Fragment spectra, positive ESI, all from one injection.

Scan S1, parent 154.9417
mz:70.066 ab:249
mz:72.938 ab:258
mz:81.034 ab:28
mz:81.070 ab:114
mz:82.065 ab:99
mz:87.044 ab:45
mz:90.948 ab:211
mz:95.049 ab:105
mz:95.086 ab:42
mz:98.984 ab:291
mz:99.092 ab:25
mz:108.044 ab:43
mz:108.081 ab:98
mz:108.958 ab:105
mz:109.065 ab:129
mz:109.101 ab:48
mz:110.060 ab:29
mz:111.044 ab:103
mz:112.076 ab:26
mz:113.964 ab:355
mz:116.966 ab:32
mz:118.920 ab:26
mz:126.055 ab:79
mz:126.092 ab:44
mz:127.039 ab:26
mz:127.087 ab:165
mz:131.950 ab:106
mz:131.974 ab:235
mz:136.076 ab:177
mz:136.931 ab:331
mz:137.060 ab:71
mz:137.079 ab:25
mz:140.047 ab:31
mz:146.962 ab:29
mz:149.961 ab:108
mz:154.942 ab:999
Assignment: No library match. No confident formula. Losses from the precursor: H2O to 136.931. Retention 273 s.

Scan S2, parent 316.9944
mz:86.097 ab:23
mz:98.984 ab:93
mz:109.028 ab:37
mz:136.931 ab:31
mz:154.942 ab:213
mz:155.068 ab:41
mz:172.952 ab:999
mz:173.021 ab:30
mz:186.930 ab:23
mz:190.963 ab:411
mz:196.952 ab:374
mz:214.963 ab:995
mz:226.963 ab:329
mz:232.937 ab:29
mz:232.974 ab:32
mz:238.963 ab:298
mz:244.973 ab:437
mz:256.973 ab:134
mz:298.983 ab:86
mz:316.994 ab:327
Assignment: Likely inorganic or metal-containing ion. Retention 273 s.

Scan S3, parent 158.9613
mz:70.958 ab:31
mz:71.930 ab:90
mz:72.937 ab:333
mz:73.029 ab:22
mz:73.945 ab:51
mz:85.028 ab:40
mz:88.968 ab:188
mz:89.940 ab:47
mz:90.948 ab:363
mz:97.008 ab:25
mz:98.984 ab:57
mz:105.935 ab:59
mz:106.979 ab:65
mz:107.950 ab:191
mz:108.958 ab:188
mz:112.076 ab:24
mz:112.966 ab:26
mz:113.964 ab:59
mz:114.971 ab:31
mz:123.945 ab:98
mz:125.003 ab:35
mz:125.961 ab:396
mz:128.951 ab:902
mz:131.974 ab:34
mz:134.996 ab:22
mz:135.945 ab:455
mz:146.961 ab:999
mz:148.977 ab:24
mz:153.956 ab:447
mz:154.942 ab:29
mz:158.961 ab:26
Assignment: Likely inorganic or metal-containing ion. Retention 276 s.

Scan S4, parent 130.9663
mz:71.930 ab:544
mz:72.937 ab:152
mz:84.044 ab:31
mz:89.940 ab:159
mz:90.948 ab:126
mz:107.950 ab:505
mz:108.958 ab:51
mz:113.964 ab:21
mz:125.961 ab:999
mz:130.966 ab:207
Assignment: Likely inorganic or metal-containing ion. Retention 277 s.

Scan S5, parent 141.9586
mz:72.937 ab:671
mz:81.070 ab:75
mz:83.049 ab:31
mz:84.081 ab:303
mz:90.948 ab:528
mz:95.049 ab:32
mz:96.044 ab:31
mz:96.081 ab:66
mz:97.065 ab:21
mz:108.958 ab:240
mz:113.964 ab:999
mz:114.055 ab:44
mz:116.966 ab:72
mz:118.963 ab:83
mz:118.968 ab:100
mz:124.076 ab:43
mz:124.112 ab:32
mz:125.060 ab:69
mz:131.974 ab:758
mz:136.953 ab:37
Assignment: Likely inorganic or metal-containing ion. Retention 277 s.

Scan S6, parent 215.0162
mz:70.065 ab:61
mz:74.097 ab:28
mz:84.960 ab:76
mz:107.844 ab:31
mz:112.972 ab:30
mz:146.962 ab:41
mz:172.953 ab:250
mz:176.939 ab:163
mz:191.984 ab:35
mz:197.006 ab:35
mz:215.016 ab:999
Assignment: Likely inorganic or metal-containing ion. Retention 278 s.

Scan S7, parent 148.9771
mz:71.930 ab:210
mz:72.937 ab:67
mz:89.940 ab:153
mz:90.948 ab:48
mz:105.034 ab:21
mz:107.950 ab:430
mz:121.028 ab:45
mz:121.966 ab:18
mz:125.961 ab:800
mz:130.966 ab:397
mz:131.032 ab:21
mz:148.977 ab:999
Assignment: Probably not a sample metabolite as such: iron adduct ion, FeC2H7NO3+. Retention 280 s.

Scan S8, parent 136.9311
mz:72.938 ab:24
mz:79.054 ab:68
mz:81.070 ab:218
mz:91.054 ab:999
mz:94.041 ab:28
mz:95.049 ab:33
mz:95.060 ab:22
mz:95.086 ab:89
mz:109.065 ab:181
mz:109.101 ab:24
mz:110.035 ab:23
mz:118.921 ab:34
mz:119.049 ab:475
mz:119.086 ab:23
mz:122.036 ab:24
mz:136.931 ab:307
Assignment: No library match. No confident formula. Retention 281 s.

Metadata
Source: Solanum lycopersicum
Instrument: Q Exactive
Preparation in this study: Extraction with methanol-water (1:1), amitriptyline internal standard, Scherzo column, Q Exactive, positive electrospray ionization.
This injection: extract: methanol-water (1:1); method: Scherzo column, positive ESI, Q Exactive; time: 3 days post planting; material: Seedling
Data set: Tomato Endophyte Positive Mode
Keywords: Tomato, Endophyte
